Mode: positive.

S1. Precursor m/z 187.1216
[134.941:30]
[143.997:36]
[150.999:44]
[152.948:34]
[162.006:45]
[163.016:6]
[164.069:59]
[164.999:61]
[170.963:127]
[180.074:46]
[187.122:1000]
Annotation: Tentative composition C10H16N2Na+. Another ion of the same compound would help confirm this. Retention 4.2 min.

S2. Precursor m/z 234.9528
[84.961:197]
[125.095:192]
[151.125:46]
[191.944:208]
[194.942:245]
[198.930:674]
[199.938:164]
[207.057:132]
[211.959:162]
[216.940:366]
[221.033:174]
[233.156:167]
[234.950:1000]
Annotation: Likely inorganic or metal-containing ion. This scan alone may not settle the call. Retention 4.3 min.

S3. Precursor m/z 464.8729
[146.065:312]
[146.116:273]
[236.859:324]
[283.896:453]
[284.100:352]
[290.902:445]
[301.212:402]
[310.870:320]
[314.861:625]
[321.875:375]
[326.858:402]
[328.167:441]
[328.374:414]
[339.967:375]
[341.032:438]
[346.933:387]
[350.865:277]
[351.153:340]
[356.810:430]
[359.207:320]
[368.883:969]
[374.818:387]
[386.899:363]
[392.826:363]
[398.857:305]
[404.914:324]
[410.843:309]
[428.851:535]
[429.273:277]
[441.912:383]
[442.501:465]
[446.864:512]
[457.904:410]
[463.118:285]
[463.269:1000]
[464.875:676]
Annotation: Neutral losses: H2O to 446.864, 2 H2O to 428.851, 3 H2O to 410.843. Retention 4.3 min.

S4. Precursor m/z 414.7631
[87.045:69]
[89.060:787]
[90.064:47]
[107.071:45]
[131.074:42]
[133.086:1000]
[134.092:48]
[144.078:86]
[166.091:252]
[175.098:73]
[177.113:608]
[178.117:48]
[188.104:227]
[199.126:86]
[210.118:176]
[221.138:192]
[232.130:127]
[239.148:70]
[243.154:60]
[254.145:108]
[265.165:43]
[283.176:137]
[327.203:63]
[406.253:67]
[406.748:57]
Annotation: By mass alone: 89.060 C4H9O2+, 87.045 C4H7O2+. Retention 3.3 min.

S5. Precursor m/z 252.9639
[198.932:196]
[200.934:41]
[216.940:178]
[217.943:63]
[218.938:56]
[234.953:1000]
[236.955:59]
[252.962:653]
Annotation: Likely inorganic or metal-containing ion. Retention 4.0 min.

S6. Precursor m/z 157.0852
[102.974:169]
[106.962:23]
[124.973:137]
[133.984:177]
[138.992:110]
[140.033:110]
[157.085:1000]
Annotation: Likely inorganic or metal-containing ion. Retention 4.3 min.

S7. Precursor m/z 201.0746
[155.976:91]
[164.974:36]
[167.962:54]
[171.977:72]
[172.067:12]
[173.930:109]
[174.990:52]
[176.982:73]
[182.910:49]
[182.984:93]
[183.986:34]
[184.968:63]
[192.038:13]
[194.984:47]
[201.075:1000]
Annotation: Likely inorganic or metal-containing ion. This scan alone may not settle the call. Retention 3.2 min.

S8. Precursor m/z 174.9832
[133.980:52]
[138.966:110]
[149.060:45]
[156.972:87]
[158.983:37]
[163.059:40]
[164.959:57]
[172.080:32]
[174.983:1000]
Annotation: Likely inorganic or metal-containing ion. This scan alone may not settle the call. Retention 4.1 min.

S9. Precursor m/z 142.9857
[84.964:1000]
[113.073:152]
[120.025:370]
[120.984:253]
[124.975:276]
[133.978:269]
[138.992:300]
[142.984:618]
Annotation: Likely inorganic or metal-containing ion. Retention 4.1 min.

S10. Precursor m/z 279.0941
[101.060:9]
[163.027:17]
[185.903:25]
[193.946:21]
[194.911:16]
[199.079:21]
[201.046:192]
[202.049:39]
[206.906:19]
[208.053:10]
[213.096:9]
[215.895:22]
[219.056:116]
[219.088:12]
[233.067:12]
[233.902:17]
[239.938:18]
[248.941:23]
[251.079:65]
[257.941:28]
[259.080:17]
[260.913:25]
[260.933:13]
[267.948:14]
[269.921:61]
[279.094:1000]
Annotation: [M+H]+ of C18H15OP; best candidate, uncertain: Triphenylphosphine oxide, O=P(c1ccccc1)(c1ccccc1)c1ccccc1. Retention 4.5 min.

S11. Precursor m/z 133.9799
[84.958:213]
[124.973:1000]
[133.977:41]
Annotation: Likely inorganic or metal-containing ion. This scan alone may not settle the call. Retention 4.2 min.

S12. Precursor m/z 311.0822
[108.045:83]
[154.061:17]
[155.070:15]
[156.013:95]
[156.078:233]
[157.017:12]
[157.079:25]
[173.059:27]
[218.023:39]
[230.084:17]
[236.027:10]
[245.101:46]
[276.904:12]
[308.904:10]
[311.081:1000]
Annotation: [M+H]+ of C12H14N4O4S, probably Sulfadimethoxine, COc1cc(NS(=O)(=O)c2ccc(N)cc2)nc(OC)n1. Retention 3.4 min.
Chance of each structure for C12H14N4O4S [M+H]+: Sulfadimethoxine, COc1cc(NS(=O)(=O)c2ccc(N)cc2)nc(OC)n1, p=0.76; sulphamoprine, COc1cc(OC)nc(NS(=O)(=O)c2ccc(N)cc2)n1, p=0.09; Sulfadoxine, COc1ncnc(NS(=O)(=O)c2ccc(N)cc2)c1OC, p=0.05; other, p=0.10
Peak assignments: 311.081: C12H15N4O4S+ (precursor); 245.101: C12H13N4O2+; 218.023: C6H8N3O4S+; 156.078: C6H10N3O2+; 156.013: C6H6NO2S+; 155.070: C8H11O3+; 154.061: C6H8N3O2+; 108.045: C6H6NO+

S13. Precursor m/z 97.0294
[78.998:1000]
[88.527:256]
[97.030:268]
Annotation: Tentative composition C5H5O2+. May be an in-source fragment. Retention 3.2 min.

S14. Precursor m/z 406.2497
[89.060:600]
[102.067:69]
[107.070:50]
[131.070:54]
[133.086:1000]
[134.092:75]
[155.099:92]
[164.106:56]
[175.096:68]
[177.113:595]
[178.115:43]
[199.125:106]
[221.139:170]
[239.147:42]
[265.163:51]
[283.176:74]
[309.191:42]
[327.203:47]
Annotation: By mass alone: 107.070 C4H11O3+, 89.060 C4H9O2+. Retention 3.2 min.

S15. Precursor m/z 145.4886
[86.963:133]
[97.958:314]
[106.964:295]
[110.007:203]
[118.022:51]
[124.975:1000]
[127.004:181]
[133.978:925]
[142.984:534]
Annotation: Likely inorganic or metal-containing ion. Retention 4.1 min.

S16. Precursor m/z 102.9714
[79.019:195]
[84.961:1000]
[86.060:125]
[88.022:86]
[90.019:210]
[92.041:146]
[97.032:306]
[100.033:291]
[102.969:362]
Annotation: Likely inorganic or metal-containing ion. This scan alone may not settle the call. Retention 4.3 min.

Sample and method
Organism: Homo sapiens
MS platform: maXis
Method: C18 reverse phase, ESI positive, maXis
Material: facial skin swab
Extract: ethanol-water 1:1
Clinical group: healthy
Dataset: Shiseido skin samples
MassIVE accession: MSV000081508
